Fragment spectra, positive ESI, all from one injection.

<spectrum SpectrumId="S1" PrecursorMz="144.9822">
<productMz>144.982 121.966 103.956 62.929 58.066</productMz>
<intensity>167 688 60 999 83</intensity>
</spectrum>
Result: Reads as inorganic or metal-containing ion. Confidence 0.80. Elutes at 20.7 min. CE 53.

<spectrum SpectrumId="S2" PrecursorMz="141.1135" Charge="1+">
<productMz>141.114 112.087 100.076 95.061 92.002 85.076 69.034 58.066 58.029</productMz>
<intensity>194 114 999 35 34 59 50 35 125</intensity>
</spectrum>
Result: Ion formula C6H13N4+; adduct and structure open. Elutes at 20.7 min. CE 53.

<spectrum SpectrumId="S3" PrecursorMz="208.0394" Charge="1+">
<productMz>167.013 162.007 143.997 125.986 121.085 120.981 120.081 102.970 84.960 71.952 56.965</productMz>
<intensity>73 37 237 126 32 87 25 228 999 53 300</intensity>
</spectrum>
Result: Reads as inorganic or metal-containing ion. Confidence 0.80. Elutes at 20.7 min. CE 53.

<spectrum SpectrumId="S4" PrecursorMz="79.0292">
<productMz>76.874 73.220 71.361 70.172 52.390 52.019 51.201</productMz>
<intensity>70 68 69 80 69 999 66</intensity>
<label>"" "" "" "" "" "C3H2N+ (loss of HCN)" ""</label>
</spectrum>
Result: C4H3N2+; most likely C4H2N2 as [M+H]+. No structure assigned. This scan alone may not settle the call. Confidence 0.87. Elutes at 20.7 min. CE 53.
Candidates for C4H2N2 [M+H]+, with the chance of each: fumaronitrile, N#CC=CC#N, p=0.33; not listed, p=0.67

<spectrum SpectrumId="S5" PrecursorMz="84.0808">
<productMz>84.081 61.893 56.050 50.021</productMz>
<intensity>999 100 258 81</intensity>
<label>"C5H10N+ (precursor)" "" "C3H6N+ (loss of C2H4)" ""</label>
</spectrum>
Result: C5H10N+; most likely C5H9N as [M+H]+. No structure assigned. Confidence 0.77. The spectrum may be mixed. Elutes at 20.7 min. CE 53.
Candidates for C5H9N [M+H]+, with the chance of each: Pentanenitrile, CCCCC#N, p=0.17; 2-Methylbutyronitrile, CCC(C)C#N, p=0.04; not listed, p=0.79

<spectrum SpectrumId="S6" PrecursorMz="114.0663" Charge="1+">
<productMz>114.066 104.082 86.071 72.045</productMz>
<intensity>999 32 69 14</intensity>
<label>"C4H8N3O+ (precursor)" "" "C3H8N3+ (loss of CO)" "C3H6NO+ (loss of CH2N2)"</label>
</spectrum>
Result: Likely Creatinine, CN1CC(=O)NC1=N (C4H7N3O, [M+H]+). Confidence 0.71. Elutes at 20.8 min. CE 53.
Candidates, with the chance of each: Creatinine, CN1CC(=O)NC1=N as [M+H]+, p=0.71; Creatine, CN(CC(=O)O)C(=N)N as [M+H-H2O]+, p=0.05; not listed, p=0.24

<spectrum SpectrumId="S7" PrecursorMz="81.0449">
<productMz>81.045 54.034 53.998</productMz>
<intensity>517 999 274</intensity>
<label>"C4H5N2+ (precursor)" "C3H4N+ (loss of HCN)" ""</label>
</spectrum>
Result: C4H5N2+; most likely C4H4N2 as [M+H]+. No structure assigned. Confidence 0.88. Elutes at 20.8 min. CE 53.
Candidates for C4H4N2 [M+H]+, with the chance of each: Pyrimidine, c1cncnc1, p=0.15; Pyridazine, c1ccnnc1, p=0.07; Pyrazine, c1cnccn1, p=0.07; not listed, p=0.71

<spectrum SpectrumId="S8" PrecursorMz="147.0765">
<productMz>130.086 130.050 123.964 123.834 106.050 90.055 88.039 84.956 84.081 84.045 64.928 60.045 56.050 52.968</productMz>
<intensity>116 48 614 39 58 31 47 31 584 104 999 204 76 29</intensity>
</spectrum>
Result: Ion formula C5H11N2O3+; adduct and structure open. Some main peaks are unassigned, so the spectrum may be mixed. The spectrum may be mixed. Elutes at 20.8 min. CE 53.

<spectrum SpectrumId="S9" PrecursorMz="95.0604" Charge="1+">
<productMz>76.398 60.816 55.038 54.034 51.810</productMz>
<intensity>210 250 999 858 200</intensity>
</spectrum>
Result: Ion formula C5H7N2+; adduct and structure open. Some main peaks are unassigned, so the spectrum may be mixed. Elutes at 20.8 min. CE 53.

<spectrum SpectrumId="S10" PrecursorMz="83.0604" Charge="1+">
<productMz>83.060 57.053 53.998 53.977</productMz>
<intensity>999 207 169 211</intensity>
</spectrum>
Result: Tentative composition C4H7N2+. Elutes at 20.8 min. CE 53.

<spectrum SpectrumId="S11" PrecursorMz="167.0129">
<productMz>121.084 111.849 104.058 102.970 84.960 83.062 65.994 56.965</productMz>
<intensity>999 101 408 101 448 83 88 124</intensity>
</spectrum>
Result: Reads as inorganic or metal-containing ion. This scan alone may not settle the call. Confidence 0.78. Elutes at 20.8 min. CE 53.

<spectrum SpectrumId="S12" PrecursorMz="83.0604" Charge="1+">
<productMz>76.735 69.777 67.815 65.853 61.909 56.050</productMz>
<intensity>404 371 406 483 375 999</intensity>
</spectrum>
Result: C4H7N2+; most likely C4H6N2 as [M+H]+. No structure assigned. Some main peaks are unassigned, so the spectrum may be mixed. Elutes at 20.8 min. CE 53.

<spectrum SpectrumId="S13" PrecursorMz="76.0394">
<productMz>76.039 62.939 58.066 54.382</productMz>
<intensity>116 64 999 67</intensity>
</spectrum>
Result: Ion formula C2H6NO2+; adduct and structure open. This scan alone may not settle the call. Some main peaks are unassigned, so the spectrum may be mixed. Elutes at 20.8 min. CE 53.

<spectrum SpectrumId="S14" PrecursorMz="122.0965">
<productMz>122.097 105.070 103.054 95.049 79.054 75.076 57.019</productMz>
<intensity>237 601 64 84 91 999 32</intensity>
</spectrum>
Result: Ion formula C8H12N+; adduct and structure open. Some main peaks are unassigned, so the spectrum may be mixed. The spectrum may be mixed. Elutes at 20.8 min. CE 53.

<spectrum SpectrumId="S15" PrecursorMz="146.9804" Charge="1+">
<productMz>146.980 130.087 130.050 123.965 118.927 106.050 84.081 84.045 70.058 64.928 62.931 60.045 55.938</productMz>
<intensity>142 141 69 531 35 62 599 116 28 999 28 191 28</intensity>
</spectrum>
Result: Reads as inorganic or metal-containing ion. Confidence 0.80. The spectrum may be mixed. Elutes at 20.8 min. CE 53.

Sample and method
Organism or sample type: Mus musculus
Instrument: Thermo Q Exactive Orbitrap
Sample: treatment: intracerebroventricular leptin; time: 4 h after injection; material: duodenum intestinal content; dose: 3 µg per mouse; treatment group: Leptin; chromatography: HILIC; Merck SeQuant ZIC-HILIC (150 x 2.1 mm, 5 µm)
Dataset: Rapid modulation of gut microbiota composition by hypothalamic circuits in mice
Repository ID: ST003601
